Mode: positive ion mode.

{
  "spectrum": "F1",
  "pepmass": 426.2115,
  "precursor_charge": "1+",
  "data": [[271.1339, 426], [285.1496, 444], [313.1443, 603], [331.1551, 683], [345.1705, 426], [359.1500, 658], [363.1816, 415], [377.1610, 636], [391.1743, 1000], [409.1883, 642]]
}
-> Likely formula C21H28O8 ([M+NH4]+, ion C21H32NO8+). (p = 0.94). Elutes at 439 s.
Annotated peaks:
377.1610 C20H25O7+ (CH7NO lost)
363.1816 C20H27O6+ (CH5NO2 lost)
359.1500 C20H23O6+ (CH9NO2 lost)
345.1705 C20H25O5+ (CH7NO3 lost)
331.1551 C19H23O5+ (C2H9NO3 lost)
313.1443 C19H21O4+ (C2H11NO4 lost)
285.1496 C18H21O3+ (C3H11NO5 lost)

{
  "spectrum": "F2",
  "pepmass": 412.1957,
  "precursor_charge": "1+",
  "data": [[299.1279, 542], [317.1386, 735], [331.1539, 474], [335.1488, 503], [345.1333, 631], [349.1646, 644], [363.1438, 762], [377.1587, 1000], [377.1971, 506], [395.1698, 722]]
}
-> Likely formula C20H26O8 ([M+NH4]+, ion C20H30NO8+). (p = 0.98). Elutes at 424 s.
Annotated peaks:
363.1438 C19H23O7+ (CH7NO lost)
349.1646 C19H25O6+ (CH5NO2 lost)
345.1333 C19H21O6+ (CH9NO2 lost)
335.1488 C18H23O6+ (C2H7NO2 lost)
331.1539 C19H23O5+ (CH7NO3 lost)
317.1386 C18H21O5+ (C2H9NO3 lost)
299.1279 C18H19O4+ (C2H11NO4 lost)

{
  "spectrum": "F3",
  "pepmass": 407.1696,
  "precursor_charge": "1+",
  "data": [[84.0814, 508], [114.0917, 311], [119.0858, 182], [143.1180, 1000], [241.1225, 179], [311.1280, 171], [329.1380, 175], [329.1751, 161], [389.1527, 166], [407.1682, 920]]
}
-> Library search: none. No confident formula. Small ions: 143.1180 C7H15N2O+, 119.0858 C9H11+, 114.0917 C6H12NO+, 84.0814 C5H10N+. Often a marker: 84.0814 (lysine or pipecolate immonium); isomers are possible. Elutes at 439 s.

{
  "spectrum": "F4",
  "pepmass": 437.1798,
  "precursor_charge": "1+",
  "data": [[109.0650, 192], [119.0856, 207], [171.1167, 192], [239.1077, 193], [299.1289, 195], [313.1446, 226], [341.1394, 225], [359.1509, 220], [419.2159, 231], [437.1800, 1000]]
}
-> Tentative composition C22H29O9+. (p = 0.63). Elutes at 422 s.
Annotated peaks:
437.1800 precursor
359.1509 C20H23O6+ (C2H6O3 lost)
341.1394 C20H21O5+ (C2H8O4 lost)
313.1446 C19H21O4+ (C3H8O5 lost)
299.1289 C18H19O4+ (C4H10O5 lost)
239.1077 C16H15O2+ (C6H14O7 lost)
171.1167 C13H15+
119.0856 C9H11+
109.0650 C7H9O+

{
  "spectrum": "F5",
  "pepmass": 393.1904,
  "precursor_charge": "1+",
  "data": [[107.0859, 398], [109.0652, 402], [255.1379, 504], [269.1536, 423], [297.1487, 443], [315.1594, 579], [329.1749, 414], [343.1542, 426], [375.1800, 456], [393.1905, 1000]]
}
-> Likely formula C21H28O7 ([M+H]+, ion C21H29O7+). (p = 0.75). Elutes at 447 s.
Annotated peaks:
393.1905 precursor
343.1542 C20H23O5+ (CH6O2 lost)
329.1749 C20H25O4+ (CH2O2 + H2O lost)
315.1594 C19H23O4+ (C2H6O3 lost)
297.1487 C19H21O3+ (C2H8O4 lost)
269.1536 C18H21O2+ (C3H8O5 lost)
255.1379 C17H19O2+ (C4H10O5 lost)
109.0652 C7H9O+
107.0859 C8H11+

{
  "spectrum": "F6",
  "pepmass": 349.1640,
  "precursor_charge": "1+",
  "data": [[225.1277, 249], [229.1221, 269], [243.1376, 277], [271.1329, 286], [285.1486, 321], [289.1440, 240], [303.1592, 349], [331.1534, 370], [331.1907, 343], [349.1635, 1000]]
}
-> Likely formula C19H24O6 ([M+H]+, ion C19H25O6+). (p = 0.87). Elutes at 435 s.
Annotated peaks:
349.1635 precursor
303.1592 C18H23O4+ (CH2O2 lost)
289.1440 C17H21O4+ (C2H4O2 lost)
285.1486 C18H21O3+ (CH2O2 + H2O lost)
271.1329 C17H19O3+ (C2H6O3 lost)
243.1376 C16H19O2+ (C3H6O4 lost)
229.1221 C15H17O2+ (C4H8O4 lost)
225.1277 C16H17O+ (C3H8O5 lost)

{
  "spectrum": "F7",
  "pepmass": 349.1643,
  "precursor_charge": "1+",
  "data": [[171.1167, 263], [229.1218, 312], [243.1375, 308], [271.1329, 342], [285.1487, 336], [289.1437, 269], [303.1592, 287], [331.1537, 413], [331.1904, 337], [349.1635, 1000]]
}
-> The ion is C19H25O6+. (p = 1.00). Elutes at 448 s.
Annotated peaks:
349.1635 precursor
303.1592 C18H23O4+ (CH2O2 lost)
289.1437 C17H21O4+ (C2H4O2 lost)
285.1487 C18H21O3+ (CH2O2 + H2O lost)
271.1329 C17H19O3+ (C2H6O3 lost)
171.1167 C13H15+ (C6H10O6 lost)

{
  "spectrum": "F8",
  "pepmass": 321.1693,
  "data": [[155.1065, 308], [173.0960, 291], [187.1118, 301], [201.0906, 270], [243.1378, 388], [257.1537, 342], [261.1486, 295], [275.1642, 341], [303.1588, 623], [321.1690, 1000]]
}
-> Likely formula C18H24O5 ([M+H]+, ion C18H25O5+). (p = 0.88). Elutes at 451 s.
Annotated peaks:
321.1690 precursor
275.1642 C17H23O3+ (CH2O2 lost)
261.1486 C16H21O3+ (C2H4O2 lost)
257.1537 C17H21O2+ (CH2O2 + H2O lost)
243.1378 C16H19O2+ (C2H6O3 lost)
201.0906 C13H13O2+ (C5H12O3 lost)
187.1118 C13H15O+ (C5H10O4 lost)
173.0960 C12H13O+ (C6H12O4 lost)
155.1065 C9H15O2+ (C9H10O3 lost)

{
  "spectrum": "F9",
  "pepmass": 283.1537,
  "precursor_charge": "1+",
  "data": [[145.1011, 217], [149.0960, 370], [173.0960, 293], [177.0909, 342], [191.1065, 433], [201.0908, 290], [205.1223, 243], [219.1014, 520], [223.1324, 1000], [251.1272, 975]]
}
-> Likely formula C15H22O5 ([M+H]+, ion C15H23O5+). (p = 0.91). Elutes at 451 s.
Annotated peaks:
219.1014 C13H15O3+ (C2H8O2 lost)
205.1223 C13H17O2+ (C2H6O3 lost)
201.0908 C13H13O2+ (C2H10O3 lost)
191.1065 C12H15O2+ (C3H8O3 lost)
177.0909 C11H13O2+ (C4H10O3 lost)
173.0960 C12H13O+ (C3H10O4 lost)
149.0960 C10H13O+ (C5H10O4 lost)
145.1011 C11H13+ (C4H10O5 lost)

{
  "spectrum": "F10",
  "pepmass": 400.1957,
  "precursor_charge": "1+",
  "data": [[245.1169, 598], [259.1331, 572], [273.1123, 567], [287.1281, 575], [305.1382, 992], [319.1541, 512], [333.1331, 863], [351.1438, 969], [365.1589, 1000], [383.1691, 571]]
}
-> Likely formula C19H26O8 ([M+NH4]+, ion C19H30NO8+). (p = 0.97). Elutes at 426 s.
Annotated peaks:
351.1438 C18H23O7+ (CH7NO lost)
319.1541 C18H23O5+ (CH7NO3 lost)
305.1382 C17H21O5+ (C2H9NO3 lost)
287.1281 C17H19O4+ (C2H11NO4 lost)
273.1123 C16H17O4+ (C3H13NO4 lost)
259.1331 C16H19O3+ (C3H11NO5 lost)

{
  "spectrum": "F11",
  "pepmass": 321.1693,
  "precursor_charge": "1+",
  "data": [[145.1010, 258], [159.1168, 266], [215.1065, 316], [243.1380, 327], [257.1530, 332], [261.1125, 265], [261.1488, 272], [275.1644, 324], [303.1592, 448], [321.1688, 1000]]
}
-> Likely formula C18H24O5 ([M+H]+, ion C18H25O5+). (p = 0.87). Elutes at 444 s.
Annotated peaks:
321.1688 precursor
303.1592 C18H23O4+ (H2O lost)
275.1644 C17H23O3+ (CH2O2 lost)
261.1488 C16H21O3+ (C2H4O2 lost)
261.1125 C15H17O4+ (C3H8O lost)
243.1380 C16H19O2+ (C2H6O3 lost)
215.1065 C14H15O2+ (C4H10O3 lost)
159.1168 C12H15+ (C6H10O5 lost)
145.1010 C11H13+ (C7H12O5 lost)

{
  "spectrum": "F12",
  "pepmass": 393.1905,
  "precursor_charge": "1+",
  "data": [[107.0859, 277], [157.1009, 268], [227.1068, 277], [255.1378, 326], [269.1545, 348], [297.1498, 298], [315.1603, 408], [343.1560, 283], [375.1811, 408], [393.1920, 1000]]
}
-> Likely formula C21H28O7 ([M+H]+, ion C21H29O7+). (p = 0.75). Elutes at 441 s.
Annotated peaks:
393.1920 precursor
375.1811 C21H27O6+ (H2O lost)
315.1603 C19H23O4+ (C2H6O3 lost)
297.1498 C19H21O3+ (C2H8O4 lost)
269.1545 C18H21O2+ (C3H8O5 lost)
255.1378 C17H19O2+ (C4H10O5 lost)
227.1068 C15H15O2+ (C6H14O5 lost)
157.1009 C12H13+
107.0859 C8H11+

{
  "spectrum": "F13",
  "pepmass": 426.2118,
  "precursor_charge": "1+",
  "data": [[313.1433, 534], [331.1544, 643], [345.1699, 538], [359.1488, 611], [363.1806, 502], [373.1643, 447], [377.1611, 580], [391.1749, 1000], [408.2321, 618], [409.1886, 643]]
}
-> The ion is C21H32NO8+. (p = 1.00). Elutes at 427 s.
Annotated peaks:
377.1611 C20H25O7+ (CH7NO lost)
363.1806 C20H27O6+ (CH5NO2 lost)
359.1488 C20H23O6+ (CH9NO2 lost)
345.1699 C20H25O5+ (CH7NO3 lost)
331.1544 C19H23O5+ (C2H9NO3 lost)
313.1433 C19H21O4+ (C2H11NO4 lost)

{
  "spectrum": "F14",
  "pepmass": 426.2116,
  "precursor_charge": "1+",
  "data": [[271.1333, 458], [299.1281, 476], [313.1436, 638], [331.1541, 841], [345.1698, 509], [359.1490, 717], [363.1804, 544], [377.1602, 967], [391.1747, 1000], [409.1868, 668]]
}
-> Likely formula C21H28O8 ([M+NH4]+, ion C21H32NO8+). (p = 0.95). Elutes at 448 s.
Annotated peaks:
409.1868 C21H29O8+ (NH3 lost)
377.1602 C20H25O7+ (CH7NO lost)
363.1804 C20H27O6+ (CH5NO2 lost)
359.1490 C20H23O6+ (CH9NO2 lost)
345.1698 C20H25O5+ (CH7NO3 lost)
331.1541 C19H23O5+ (C2H9NO3 lost)
313.1436 C19H21O4+ (C2H11NO4 lost)
299.1281 C18H19O4+ (C3H13NO4 lost)

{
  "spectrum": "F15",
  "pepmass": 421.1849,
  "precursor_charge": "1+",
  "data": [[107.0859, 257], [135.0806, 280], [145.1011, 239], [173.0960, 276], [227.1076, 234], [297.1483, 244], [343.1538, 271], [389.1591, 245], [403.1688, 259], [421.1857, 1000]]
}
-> Likely formula C22H28O8 ([M+H]+, ion C22H29O8+). (p = 0.83). Elutes at 441 s.
Annotated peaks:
421.1857 precursor
297.1483 C19H21O3+ (C3H8O5 lost)
227.1076 C15H15O2+ (C7H14O6 lost)
173.0960 C12H13O+
145.1011 C11H13+
135.0806 C9H11O+
107.0859 C8H11+

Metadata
Source given for the study: environmental samples
Acquired on: Q Exactive
Dose: 0 ng
Storage ph: 2
Setting: coastal seawater pier
Time: 20 h
Material: seawater extracted on PPL resin
Treatment: xenobiotic mix spike
Title: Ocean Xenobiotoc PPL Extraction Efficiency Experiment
